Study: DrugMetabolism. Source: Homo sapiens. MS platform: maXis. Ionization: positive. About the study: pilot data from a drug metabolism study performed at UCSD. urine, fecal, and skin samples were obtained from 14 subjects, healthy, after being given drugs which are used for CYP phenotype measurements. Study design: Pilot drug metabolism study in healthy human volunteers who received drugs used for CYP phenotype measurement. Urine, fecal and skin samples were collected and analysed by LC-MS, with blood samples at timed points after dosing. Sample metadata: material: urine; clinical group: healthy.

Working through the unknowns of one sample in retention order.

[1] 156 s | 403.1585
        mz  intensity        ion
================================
   137.061         50  C8H9O2+
   158.109         43
   191.068         69
   213.123         45
   227.124       1000 C10H20NaO4+
   228.126        138
   229.138         55 C10H22NaO4+
   271.108         40
   309.086         40
   320.969         39
   355.206         37
   377.016         36
   378.002         37
   403.158        771 precursor
The ion is C16H28NaO10+. A better scan would help confirm this. Estimated probability 0.93.

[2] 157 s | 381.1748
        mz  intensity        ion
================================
    93.073         44
    99.078         53
   133.098        103
   141.020         60
   141.121        157
   151.109         64
   169.082         42
   169.120       1000 C10H17O2+
   170.122         54
   187.131        151 C10H19O3+
   205.143         69 C10H21O4+
   207.097         81
   247.124         44
   247.206         44
Ion formula probably C16H29O10+. Estimated probability 0.73.

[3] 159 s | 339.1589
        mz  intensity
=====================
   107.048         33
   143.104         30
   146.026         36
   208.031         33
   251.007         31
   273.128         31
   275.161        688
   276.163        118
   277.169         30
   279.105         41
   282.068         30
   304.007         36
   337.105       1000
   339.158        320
Ion formula probably C19H24NaO4+. Another ion of the same compound would help confirm this.

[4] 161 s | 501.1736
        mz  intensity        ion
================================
   322.130         49
   325.140       1000 C18H22NaO4+
   326.143        294
   359.111         32
   501.173        391 precursor
Ion formula probably C24H30NaO10+. Estimated probability 0.54.

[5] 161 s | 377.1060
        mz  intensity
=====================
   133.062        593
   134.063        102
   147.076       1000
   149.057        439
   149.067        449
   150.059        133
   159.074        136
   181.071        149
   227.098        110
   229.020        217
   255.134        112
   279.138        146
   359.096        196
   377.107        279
Ion formula probably C19H21O6S+. A better scan would help confirm this. Some main peaks are unassigned, so the spectrum may be mixed.

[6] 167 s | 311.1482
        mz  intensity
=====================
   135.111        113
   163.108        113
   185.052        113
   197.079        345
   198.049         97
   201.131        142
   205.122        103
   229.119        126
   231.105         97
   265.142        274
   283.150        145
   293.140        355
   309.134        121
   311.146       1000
Ion formula probably C16H23O6+.

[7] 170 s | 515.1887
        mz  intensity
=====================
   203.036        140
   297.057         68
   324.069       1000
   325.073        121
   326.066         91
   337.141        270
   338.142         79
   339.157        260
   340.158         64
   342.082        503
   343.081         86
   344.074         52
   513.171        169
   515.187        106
The ion is C25H32NaO10+. Another ion of the same compound would help confirm this. Some main peaks are unassigned, so the spectrum may be mixed.

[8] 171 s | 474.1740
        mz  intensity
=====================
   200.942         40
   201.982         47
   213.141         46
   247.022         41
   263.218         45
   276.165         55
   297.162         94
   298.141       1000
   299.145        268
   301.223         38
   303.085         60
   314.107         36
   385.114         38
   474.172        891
Likely formula C22H29NO9 ([M+Na]+, ion C22H29NNaO9+). Another ion of the same compound would help confirm this. Estimated probability 0.72.

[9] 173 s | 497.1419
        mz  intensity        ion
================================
   321.109       1000 C18H18NaO4+
   322.113        184
   327.100         39
   497.145        263 precursor
Likely formula C24H26O10 ([M+Na]+, ion C24H26NaO10+). Class: Lignan glycosides. Another ion of the same compound would help confirm this. Estimated probability 0.85.

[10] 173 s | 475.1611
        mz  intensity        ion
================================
   107.045         33
   133.061        284
   149.059         40  C9H9O2+
   253.122         49 C17H17O2+
   263.106        151 C18H15O2+
   264.109         33
   281.116        479 C18H17O3+
   282.121         70
   299.128       1000 C18H19O4+
   300.129        127
Tentatively Enterolactone 3''-glucuronide, O=C1OCC(Cc2cccc(OC3OC(C(=O)O)C(O)C(O)C3O)c2)C1Cc1cccc(O)c1 or a related isomer (C24H26O10, [M+H]+). Estimated probability 0.51.
Candidates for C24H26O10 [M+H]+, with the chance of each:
  Enterolactone 3''-glucuronide, O=C1OCC(Cc2cccc(OC3OC(C(=O)O)C(O)C(O)C3O)c2)C1Cc1cccc(O)c1 28%
  Enterolactone 3'-glucuronide, O=C1OCC(Cc2cccc(O)c2)C1Cc1cccc(OC2OC(C(=O)O)C(O)C(O)C2O)c1 15%
  other 57%

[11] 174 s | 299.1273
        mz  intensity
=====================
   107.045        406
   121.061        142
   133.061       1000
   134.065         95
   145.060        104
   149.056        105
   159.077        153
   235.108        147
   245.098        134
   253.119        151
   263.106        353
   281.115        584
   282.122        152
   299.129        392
The ion is C18H19O4+. A better scan would help confirm this. Some main peaks are unassigned, so the spectrum may be mixed.

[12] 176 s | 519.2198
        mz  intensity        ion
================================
   131.090         70
   177.093         59
   199.020        201 C6H8NaO6+
   258.190         72
   287.241         86
   293.192         57 C14H29O6+
   300.167         61
   343.188        600
   380.141         66
   437.277         75
   461.099        109
   462.276         63
   490.125         61
   519.217       1000 precursor
Ion formula probably C25H36NaO10+. Estimated probability 0.63.

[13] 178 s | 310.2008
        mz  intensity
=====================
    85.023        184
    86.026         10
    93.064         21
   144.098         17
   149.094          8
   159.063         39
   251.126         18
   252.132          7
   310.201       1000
Ion formula probably C17H28NO4+.

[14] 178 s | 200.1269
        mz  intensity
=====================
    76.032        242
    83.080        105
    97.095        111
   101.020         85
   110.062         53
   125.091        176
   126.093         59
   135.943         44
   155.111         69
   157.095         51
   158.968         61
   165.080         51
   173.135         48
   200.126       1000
Ion formula probably C10H18NO3+. A better scan would help confirm this.

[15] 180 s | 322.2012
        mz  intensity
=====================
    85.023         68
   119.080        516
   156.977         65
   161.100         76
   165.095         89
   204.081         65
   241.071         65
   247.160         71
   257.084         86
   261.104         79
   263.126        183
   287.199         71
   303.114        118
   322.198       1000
Ion formula probably C16H29NNaO4+. Another ion of the same compound would help confirm this.

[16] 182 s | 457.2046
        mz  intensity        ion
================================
   119.078         54
   135.074         60
   177.088         49 C9H14NaO2+
   212.085         55
   213.126         96
   263.129         60
   265.158         77
   275.221        264 C15H31O4+
   276.223         82
   281.170        912 C14H26NaO4+
   282.174        242
   455.189         96
   455.231         92
   457.204       1000 precursor
Ion formula probably C20H34NaO10+. Another ion of the same compound would help confirm this. Estimated probability 0.90.

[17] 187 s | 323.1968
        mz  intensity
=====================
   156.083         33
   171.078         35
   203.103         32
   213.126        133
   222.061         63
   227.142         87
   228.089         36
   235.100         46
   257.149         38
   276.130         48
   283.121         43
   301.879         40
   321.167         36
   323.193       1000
Formula candidates: C17H27N2O4+ (score 0.09, explains 44%).

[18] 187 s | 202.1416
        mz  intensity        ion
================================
   114.123        968
   115.049        108
   117.066         36
   143.048        112
   156.137        775 C9H18NO+
   157.136         57
   160.131       1000 C8H18NO2+
   160.961         64
   161.133         35
   171.036         75
   178.048         48
   184.127        170
   187.036         37
   202.142         79 precursor
Tentatively N-Acetylaminooctanoic acid, CCCCCCC(NC(C)=O)C(=O)O (C10H19NO3, [M+H]+). Class: Carboxylic acids and derivatives. A better scan would help confirm this. Estimated probability 0.61.
Candidates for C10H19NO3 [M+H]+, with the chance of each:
  N-Acetylaminooctanoic acid, CCCCCCC(NC(C)=O)C(=O)O 61%
  other 39%

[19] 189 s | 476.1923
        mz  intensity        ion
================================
   112.069         79
   121.099         79   C9H13+
   161.091         76
   215.066        310
   283.188         79
   300.156       1000 C18H22NO3+
   301.170        155
   302.250         90
   325.113         79
   327.923         76
   401.056         81
   403.475         88
   451.453         76
   476.191        310 precursor
Ion formula probably C24H30NO9+. A better scan would help confirm this. Estimated probability 0.72.

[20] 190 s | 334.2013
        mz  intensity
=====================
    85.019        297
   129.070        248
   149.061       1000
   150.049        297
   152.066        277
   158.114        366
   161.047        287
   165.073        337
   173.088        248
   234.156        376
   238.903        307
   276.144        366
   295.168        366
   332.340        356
Ion formula probably C17H29NNaO4+. Another ion of the same compound would help confirm this. Some main peaks are unassigned, so the spectrum may be mixed.

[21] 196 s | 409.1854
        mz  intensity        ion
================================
   107.050         50   C7H7O+
   131.037         52
   135.116         59  C10H15+
   149.092         60
   159.080        260 C11H11O+
   160.077         73
   187.142         53
   197.129        166
   215.140       1000 C15H19O+
   216.143         64
   233.152         73 C15H21O2+
   239.108         55
   265.083         94
   392.170         52
Ion formula probably C21H29O8+. Estimated probability 0.54.

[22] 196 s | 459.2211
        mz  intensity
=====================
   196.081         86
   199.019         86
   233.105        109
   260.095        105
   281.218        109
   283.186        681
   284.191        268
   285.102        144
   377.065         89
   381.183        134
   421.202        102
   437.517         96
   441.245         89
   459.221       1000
The ion is C20H36NaO10+. A better scan would help confirm this.

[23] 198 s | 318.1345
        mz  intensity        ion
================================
    95.077         42
   106.032         67
   149.051         46
   150.064         59
   161.133         59  C12H17+
   171.038        124
   201.053       1000 C12H9O3+
   202.056        228
   212.208         53
   238.001         48
   275.008         87
   285.110         49
   301.176         53
   318.130        202 precursor
Ion formula probably C17H20NO5+. A better scan would help confirm this. Estimated probability 0.76.

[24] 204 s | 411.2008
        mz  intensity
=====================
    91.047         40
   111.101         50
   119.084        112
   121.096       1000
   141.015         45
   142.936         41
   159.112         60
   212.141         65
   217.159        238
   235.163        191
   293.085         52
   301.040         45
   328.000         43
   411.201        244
Ion formula probably C21H31O8+. A better scan would help confirm this. Some main peaks are unassigned, so the spectrum may be mixed.

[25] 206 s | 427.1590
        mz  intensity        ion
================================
   203.051        109
   205.120        135 C13H17O2+
   209.114        900 C12H17O3+
   210.081        122
   210.119        138
   247.132        199 C15H19O3+
   251.127       1000 C14H19O4+
   251.249        125
   252.128        254
   317.137        122 C18H21O5+
   349.126        219 C18H21O7+
   367.139        283 C18H23O8+
   409.146        373 C20H25O9+
   411.163        129
Ion formula probably C20H27O10+. Estimated probability 0.54.

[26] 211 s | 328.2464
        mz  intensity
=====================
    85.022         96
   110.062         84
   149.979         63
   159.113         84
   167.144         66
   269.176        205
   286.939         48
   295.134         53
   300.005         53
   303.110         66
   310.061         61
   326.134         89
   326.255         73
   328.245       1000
The ion is C18H34NO4+. A better scan would help confirm this.

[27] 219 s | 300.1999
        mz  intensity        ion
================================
   107.081        112
   109.097         86
   111.043         78  C6H7O2+
   135.081        112  C9H11O+
   135.117         76  C10H15+
   138.089         76
   139.071         81
   163.142        487
   164.151         76
   205.154        172
   223.175        221
   283.174       1000 C16H27O2S+
   284.181        289
   300.196        263 precursor
Ion formula probably C16H30NO2S+. A better scan would help confirm this. Estimated probability 0.76.

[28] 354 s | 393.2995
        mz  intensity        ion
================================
   109.097         60
   114.976         60
   135.924         80
   149.019       1000
   150.028         70
   167.029        187 C6H8NaO4+
   167.050         87
   354.887         84
   373.948         84
   375.254         70
   391.192         80
   391.354         70
   393.299        395 precursor
Likely formula C22H42O4 ([M+Na]+, ion C22H42NaO4+). Estimated probability 0.80.
Candidates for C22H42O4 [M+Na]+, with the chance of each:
  Dioctyl adipate, CCCCCCCCOC(=O)CCCCC(=O)OCCCCCCCC 22%
  other 78%

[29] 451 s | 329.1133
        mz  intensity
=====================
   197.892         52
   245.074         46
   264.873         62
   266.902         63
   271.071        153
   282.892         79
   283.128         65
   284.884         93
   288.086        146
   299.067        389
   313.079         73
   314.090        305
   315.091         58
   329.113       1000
Formula candidates: C17H17N2O5+ (score 0.36, explains 46%).
